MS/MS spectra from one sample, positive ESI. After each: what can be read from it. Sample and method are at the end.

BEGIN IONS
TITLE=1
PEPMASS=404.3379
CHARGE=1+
67.0547 188 C5H7+
69.0702 201 C5H9+
81.0701 444 C6H9+
93.0698 218 C7H9+
95.0855 482 C7H11+
107.0858 200 C8H11+
109.1013 390 C8H13+
121.1014 292 C9H13+
123.1167 175 C9H15+
126.0222 353
133.1010 194 C10H13+
135.1171 235 C10H15+
149.1326 202 C11H17+
277.2159 322
279.2316 999
280.1173 352
280.2355 279
351.3052 228
END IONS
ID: Likely formula C22H42O5 ([M+NH4]+, ion C22H46NO5+). It comes off at 299 s.

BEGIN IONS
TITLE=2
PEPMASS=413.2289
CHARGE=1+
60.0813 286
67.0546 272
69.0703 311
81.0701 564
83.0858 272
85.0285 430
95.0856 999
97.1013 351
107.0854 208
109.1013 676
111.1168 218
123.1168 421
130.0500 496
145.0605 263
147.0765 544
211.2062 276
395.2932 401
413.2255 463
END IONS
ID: Small ions: 147.0765 C5H11N2O3+, 145.0605 C5H9N2O3+, 130.0500 C5H8NO3+, 123.1168 C9H15+, 111.1168 C8H15+, 109.1013 C8H13+, 107.0854 C8H11+, 97.1013 C7H13+, 95.0856 C7H11+, 85.0285 C4H5O2+, 83.0858 C6H11+, 81.0701 C6H9+, 69.0703 C5H9+, 67.0546 C5H7+, 60.0813 C3H10N+. Possible markers: 85.0285 (the acylcarnitine marker). Tentative formulas, best first: C20H33N2O7+ 0.20. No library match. It comes off at 299 s.

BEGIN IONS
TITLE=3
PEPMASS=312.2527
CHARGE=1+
67.0547 168 C5H7+
69.0702 196 C5H9+
71.0859 160 C5H11+
81.0701 246 C6H9+
83.0857 192 C6H11+
93.0699 149 C7H9+
95.0855 243 C7H11+
97.1012 172 C7H13+
107.0855 159 C8H11+
109.1012 196 C8H13+
121.1012 216 C9H13+ (C9H21NO3 lost)
125.0962 148 C8H13O+ (C10H21NO2 lost)
133.1012 132 C10H13+ (C8H21NO3 lost)
170.0965 142
249.1845 155 C16H25O2+ (C2H9NO lost)
293.2106 999
294.2137 335
295.2255 130 C18H31O3+ (NH3 lost)
END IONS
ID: Likely formula C18H30O3 ([M+NH4]+, ion C18H34NO3+). It comes off at 307 s.

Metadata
Sample origin: Mus musculus
Mass spectrometer: Q Exactive
Study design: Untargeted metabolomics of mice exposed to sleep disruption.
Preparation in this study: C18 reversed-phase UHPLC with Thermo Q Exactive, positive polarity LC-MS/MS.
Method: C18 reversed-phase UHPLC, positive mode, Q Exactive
Treatment: sleep disruption (group not specified)
Strain: C57BL/6N
Dataset: ONR MouseStudy
Tags: Sleep disruption
